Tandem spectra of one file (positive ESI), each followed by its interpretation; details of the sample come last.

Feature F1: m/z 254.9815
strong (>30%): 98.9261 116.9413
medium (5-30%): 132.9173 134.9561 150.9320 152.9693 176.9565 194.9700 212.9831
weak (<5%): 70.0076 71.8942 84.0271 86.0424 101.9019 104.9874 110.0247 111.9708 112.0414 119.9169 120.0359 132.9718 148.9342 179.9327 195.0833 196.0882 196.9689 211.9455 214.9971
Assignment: Likely inorganic or metal-containing ion. Estimated probability 0.80. Retention time: 1.1 min.

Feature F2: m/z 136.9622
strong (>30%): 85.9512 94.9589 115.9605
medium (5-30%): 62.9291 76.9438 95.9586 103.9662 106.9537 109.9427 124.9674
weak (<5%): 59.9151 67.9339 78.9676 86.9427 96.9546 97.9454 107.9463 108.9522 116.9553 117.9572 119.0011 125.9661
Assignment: Likely inorganic or metal-containing ion. Estimated probability 0.80. Retention time: 1.2 min.

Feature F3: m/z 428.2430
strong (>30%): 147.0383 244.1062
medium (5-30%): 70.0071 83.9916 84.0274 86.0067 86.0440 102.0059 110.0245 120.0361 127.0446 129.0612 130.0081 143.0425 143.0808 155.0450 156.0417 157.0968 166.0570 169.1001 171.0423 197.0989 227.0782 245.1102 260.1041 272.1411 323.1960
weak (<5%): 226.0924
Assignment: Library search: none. No formula scored well. Retention time: 1.2 min.

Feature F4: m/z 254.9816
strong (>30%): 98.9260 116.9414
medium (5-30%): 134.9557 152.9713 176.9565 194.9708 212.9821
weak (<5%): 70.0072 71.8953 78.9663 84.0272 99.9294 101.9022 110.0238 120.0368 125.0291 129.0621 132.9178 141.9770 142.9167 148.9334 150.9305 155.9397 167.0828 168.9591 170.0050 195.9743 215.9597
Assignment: Likely inorganic or metal-containing ion. Estimated probability 0.80. Retention time: 1.2 min.

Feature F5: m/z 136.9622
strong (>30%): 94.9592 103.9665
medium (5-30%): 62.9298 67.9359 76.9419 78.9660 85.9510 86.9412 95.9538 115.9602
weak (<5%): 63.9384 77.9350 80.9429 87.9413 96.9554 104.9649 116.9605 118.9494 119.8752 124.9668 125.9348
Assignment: Likely inorganic or metal-containing ion. Estimated probability 0.80. Retention time: 1.2 min.

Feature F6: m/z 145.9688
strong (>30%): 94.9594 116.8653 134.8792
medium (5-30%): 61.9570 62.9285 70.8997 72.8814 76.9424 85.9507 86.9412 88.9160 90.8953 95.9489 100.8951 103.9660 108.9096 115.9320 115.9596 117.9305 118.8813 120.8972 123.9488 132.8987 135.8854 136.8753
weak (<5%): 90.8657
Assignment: Likely inorganic or metal-containing ion. Estimated probability 0.80. Retention time: 1.2 min.

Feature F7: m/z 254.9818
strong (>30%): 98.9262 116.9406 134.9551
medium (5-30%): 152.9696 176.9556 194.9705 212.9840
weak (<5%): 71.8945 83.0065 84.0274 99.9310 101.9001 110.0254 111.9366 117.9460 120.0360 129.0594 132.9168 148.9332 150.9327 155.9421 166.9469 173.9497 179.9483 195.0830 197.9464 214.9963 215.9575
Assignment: Likely inorganic or metal-containing ion. Estimated probability 0.80. Retention time: 1.2 min.

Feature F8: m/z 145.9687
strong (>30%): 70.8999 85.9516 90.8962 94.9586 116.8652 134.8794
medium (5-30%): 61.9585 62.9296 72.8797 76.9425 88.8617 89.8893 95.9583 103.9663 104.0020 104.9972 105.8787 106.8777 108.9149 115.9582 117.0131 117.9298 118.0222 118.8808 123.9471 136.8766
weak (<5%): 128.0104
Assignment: Likely inorganic or metal-containing ion. Estimated probability 0.80. Retention time: 1.2 min.

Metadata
Species: Bacteroides thetaiotaomicron
Instrument: impact HD
Medium: diluted BHI
Strain: VPI-5482
Time: 48 h
Treatment: no supplement (control)
Extract: 50% methanol-water
Setting: anaerobic
Study: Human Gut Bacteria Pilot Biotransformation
